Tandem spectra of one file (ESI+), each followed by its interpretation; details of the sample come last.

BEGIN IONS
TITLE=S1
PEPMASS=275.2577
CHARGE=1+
81.070 48 C6H9+
85.102 302 C6H13+
89.060 999
90.063 49
93.070 51 C7H9+
95.086 53 C7H11+
107.071 754 C4H11O3+
108.074 35
109.101 39
119.086 37
121.101 53 C9H13+
133.101 44
135.117 49 C10H15+
147.117 31
END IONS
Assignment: [M+H]+ of C16H34O3; probably 2-(2-dodecoxyethoxy)ethanol, CCCCCCCCCCCCOCCOCCO or a near isomer. Class: Organooxygen compounds. Retention time: 5.2 min.
Structure candidates for C16H34O3 [M+H]+, most likely first: 2-(2-dodecoxyethoxy)ethanol, CCCCCCCCCCCCOCCOCCO 73%; other 27%

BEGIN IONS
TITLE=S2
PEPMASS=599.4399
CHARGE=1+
85.102 224 C6H13+
87.045 102 C4H7O2+
89.060 999 C4H9O2+
90.063 46
117.091 73 C6H13O2+
131.070 30
133.086 481 C6H13O3+
134.089 34
177.112 128 C8H17O4+
229.216 30
END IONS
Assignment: Ion formula probably C30H63O11+. A better scan would help confirm this. Retention time: 5.2 min.

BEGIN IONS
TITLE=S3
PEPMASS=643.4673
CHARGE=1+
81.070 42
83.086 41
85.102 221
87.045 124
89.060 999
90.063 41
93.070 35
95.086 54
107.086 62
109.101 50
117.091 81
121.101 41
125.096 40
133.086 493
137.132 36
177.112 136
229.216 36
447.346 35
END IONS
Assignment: Small ions: 117.091 C6H13O2+, 107.086 C8H11+, 95.086 C7H11+, 89.060 C4H9O2+, 87.045 C4H7O2+, 85.102 C6H13+. Commonly read as 89.060 (polyethylene glycol unit), though other structures fit. No formula scored well. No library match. Retention time: 5.2 min.

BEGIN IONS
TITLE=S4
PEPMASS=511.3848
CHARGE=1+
83.086 34
85.102 237 C6H13+
87.045 52 C4H7O2+
89.060 999 C4H9O2+
90.063 47
117.091 47 C6H13O2+
133.086 448 C6H13O3+
134.089 31
177.112 111 C8H17O4+
229.216 38
END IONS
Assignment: Ion formula probably C26H55O9+. Retention time: 5.2 min.
Structure candidates for C26H54O9 [M+H]+, most likely first: CCCCCCCCCCOCCOCCOCCOCCOCCOCCOCCOCCO 32%; CC(C)CCCCCCCOCCOCCOCCOCCOCCOCCOCCOCCO 3%; other 65%

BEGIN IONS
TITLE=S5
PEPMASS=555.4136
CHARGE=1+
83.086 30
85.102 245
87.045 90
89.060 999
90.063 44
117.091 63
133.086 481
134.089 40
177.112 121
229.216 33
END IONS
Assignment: Small ions: 117.091 C6H13O2+, 89.060 C4H9O2+, 87.045 C4H7O2+, 85.102 C6H13+. Commonly read as 89.060 (polyethylene glycol unit), though other structures fit. No formula scored well. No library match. Retention time: 5.2 min.

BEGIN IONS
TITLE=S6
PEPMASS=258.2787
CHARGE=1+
76.076 351 C3H10NO+
77.080 14
81.070 12
85.102 22 C6H13+
95.086 23 C7H11+
109.101 13
240.232 83
240.268 52 C16H34N+
241.216 15
241.236 12
241.272 11
258.279 999 C16H36NO+ precursor
END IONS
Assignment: Ion C16H36NO+, likely [M+H]+ of C16H35NO; structure open. Retention time: 5.2 min.
Structure candidates for C16H35NO [M+H]+, most likely first: CCCCCCCCCCCC(C)NCCCO (in silico) 12%; CCCCCCCCCCCC(C)NCC(C)O (in silico) 6%; other 82%

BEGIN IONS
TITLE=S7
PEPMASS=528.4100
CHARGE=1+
85.102 232 C6H13+
87.045 65 C4H7O2+
89.060 999 C4H9O2+
90.063 47
117.091 57 C6H13O2+
121.065 50 C8H9O+
133.086 541 C6H13O3+
134.089 40
141.164 33
177.112 177 C8H17O4+
185.190 36
221.138 34
229.216 78 C14H29O2+
273.242 49 C16H33O3+
371.227 45 C16H35O9+
511.384 95 C26H55O9+
512.387 35
END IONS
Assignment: Tentatively CCCCCCCCCCOCCOCCOCCOCCOCCOCCOCCOCCO or a related isomer (C26H54O9, [M+NH4]+). Class: Organooxygen compounds. Retention time: 5.2 min.
Structure candidates for C26H54O9 [M+NH4]+, most likely first: CCCCCCCCCCOCCOCCOCCOCCOCCOCCOCCOCCO 47%; CC(C)CCCCCCCOCCOCCOCCOCCOCCOCCOCCOCCO 8%; CCCCCC(CCC)COCCOCCOCCOCCOCCOCCOCCOCCO 4%; other 41%

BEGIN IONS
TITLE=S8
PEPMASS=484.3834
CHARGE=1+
83.086 32
85.102 243 C6H13+
87.045 39
89.060 999 C4H9O2+
90.063 49
117.091 48 C6H13O2+
133.086 529 C6H13O3+
134.089 44
141.164 38
177.112 171 C8H17O4+
185.190 37
221.138 31
229.216 73 C14H29O2+
273.242 51
327.201 82 C14H31O8+
467.358 133 C24H51O8+
468.361 48
END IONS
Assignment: Tentatively CCCCCCCCCCOCCOCCOCCOCCOCCOCCOCCO or a related isomer (C24H50O8, [M+NH4]+). Class: Organooxygen compounds. Retention time: 5.2 min.
Structure candidates for C24H50O8 [M+NH4]+, most likely first: CCCCCCCCCCOCCOCCOCCOCCOCCOCCOCCO 51%; other 49%

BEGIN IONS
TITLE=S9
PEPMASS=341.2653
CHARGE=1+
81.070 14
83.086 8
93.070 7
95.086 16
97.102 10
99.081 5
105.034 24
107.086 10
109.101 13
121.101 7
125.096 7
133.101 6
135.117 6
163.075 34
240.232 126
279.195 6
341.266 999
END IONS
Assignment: Ion formula probably C18H38NaO4+. Another ion of the same compound would help confirm this. Retention time: 5.2 min.

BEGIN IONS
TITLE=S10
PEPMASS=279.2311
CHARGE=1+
81.070 981 C6H9+
83.086 76 C6H11+
93.070 121 C7H9+
95.086 999 C7H11+
96.089 89
107.086 125 C8H11+
109.101 415 C8H13+
121.101 126 C9H13+
123.117 270 C9H15+
135.117 108 C10H15+
137.132 179 C10H17+
149.132 77 C11H17+
167.085 89
173.132 117
195.080 88
223.075 173
251.070 99
279.231 327 C18H31O2+ precursor
END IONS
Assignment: Probably FA 18:3, C18H30O2, as [M+H]+. Retention time: 5.2 min.

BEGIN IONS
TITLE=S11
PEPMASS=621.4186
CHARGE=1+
81.070 30 C6H9+
87.045 54 C4H7O2+
89.060 183 C4H9O2+
93.070 37 C7H9+
95.086 40 C7H11+
105.070 24 C8H9+
107.086 40 C8H11+
109.101 35 C8H13+
119.086 26 C9H11+
121.065 54 C8H9O+
121.101 27 C9H13+
125.096 29 C8H13O+
133.086 118 C6H13O3+
137.132 25 C10H17+
149.096 26 C10H13O+
163.112 24 C11H15O+
177.114 34
621.418 999 C30H62NaO11+ precursor
END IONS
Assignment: Ion C30H62NaO11+, likely [M+Na]+ of C30H62O11; structure open. Another ion of the same compound would help confirm this. Retention time: 5.2 min.

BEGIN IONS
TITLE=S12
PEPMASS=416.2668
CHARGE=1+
85.102 149 C6H13+
89.060 999 C4H9O2+
90.063 46
107.071 58 C4H11O3+
133.086 335 C6H13O3+
151.096 930 C6H15O4+
152.100 71
257.247 38
319.284 882 C18H39O4+
320.287 222
END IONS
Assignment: [M+NH4]+ of C18H38O7S; probably 2-[2-(2-dodecoxyethoxy)ethoxy]ethyl hydrogen sulfate, CCCCCCCCCCCCOCCOCCOCCOS(=O)(=O)O or a near isomer. Class: Organic sulfuric acids and derivatives. Retention time: 5.2 min.
Structure candidates for C18H38O7S [M+NH4]+, most likely first: 2-[2-(2-dodecoxyethoxy)ethoxy]ethyl hydrogen sulfate, CCCCCCCCCCCCOCCOCCOCCOS(=O)(=O)O 70%; other 30%

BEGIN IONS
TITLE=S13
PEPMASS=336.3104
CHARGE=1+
85.102 167 C6H13+
89.060 999
90.063 64
107.071 58 C4H11O3+
133.086 284
151.096 600 C6H15O4+
152.100 55
319.284 203 C18H39O4+
320.288 49
END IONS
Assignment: [M+NH4]+ of C18H38O4; probably Triethylene Glycol Monododecyl Ether, CCCCCCCCCCCCOCCOCCOCCO or a near isomer. Class: Organooxygen compounds. Retention time: 5.2 min.
Structure candidates for C18H38O4 [M+NH4]+, most likely first: Triethylene Glycol Monododecyl Ether, CCCCCCCCCCCCOCCOCCOCCO 72%; 2-[2-[2-(10-methylundecoxy)ethoxy]ethoxy]ethanol, CC(C)CCCCCCCCCOCCOCCOCCO 6%; 2-[2-[2-(3-methylundecoxy)ethoxy]ethoxy]ethanol, CCCCCCCCC(C)CCOCCOCCOCCO 5%; 2-[2-[2-(9-methylundecoxy)ethoxy]ethoxy]ethanol, CCC(C)CCCCCCCCOCCOCCOCCO 4%; 2-[2-[2-(5-methylundecoxy)ethoxy]ethoxy]ethanol, CCCCCCC(C)CCCCOCCOCCOCCO 3%; other 10%

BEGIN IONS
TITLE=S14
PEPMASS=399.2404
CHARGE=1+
85.102 161 C6H13+
89.060 999 C4H9O2+
90.063 53
107.071 54 C4H11O3+
133.086 304 C6H13O3+
151.096 745 C6H15O4+
152.100 56
296.294 292
297.298 74
319.284 200 C18H39O4+
320.287 51
END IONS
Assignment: Tentatively 2-[2-(2-dodecoxyethoxy)ethoxy]ethyl hydrogen sulfate, CCCCCCCCCCCCOCCOCCOCCOS(=O)(=O)O or a related isomer (C18H38O7S, [M+H]+). Class: Organic sulfuric acids and derivatives. Retention time: 5.2 min.
Structure candidates for C18H38O7S [M+H]+, most likely first: 2-[2-(2-dodecoxyethoxy)ethoxy]ethyl hydrogen sulfate, CCCCCCCCCCCCOCCOCCOCCOS(=O)(=O)O 63%; other 37%

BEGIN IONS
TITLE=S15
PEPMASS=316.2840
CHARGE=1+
88.076 476 C4H10NO+
106.087 999 C4H12NO2+
107.090 49
255.231 174 C16H31O2+
256.235 40
298.274 31
316.284 153 C18H38NO3+ precursor
END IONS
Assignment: Tentatively N,N-bis(2-hydroxyethyl)tetradecanamide, CCCCCCCCCCCCCC(=O)N(CCO)CCO or a related isomer (C18H37NO3, [M+H]+). Class: Fatty Acyls. Retention time: 5.3 min.
Structure candidates for C18H37NO3 [M+H]+, most likely first: N,N-bis(2-hydroxyethyl)tetradecanamide, CCCCCCCCCCCCCC(=O)N(CCO)CCO 64%; other 36%

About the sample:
Listed for the study as a whole: Homo sapiens, environmental samples
Instrument: Orbitrap (Q-Exactive)
Study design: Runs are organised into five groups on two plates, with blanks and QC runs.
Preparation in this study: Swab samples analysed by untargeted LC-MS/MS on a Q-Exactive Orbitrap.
Sample: material: swab
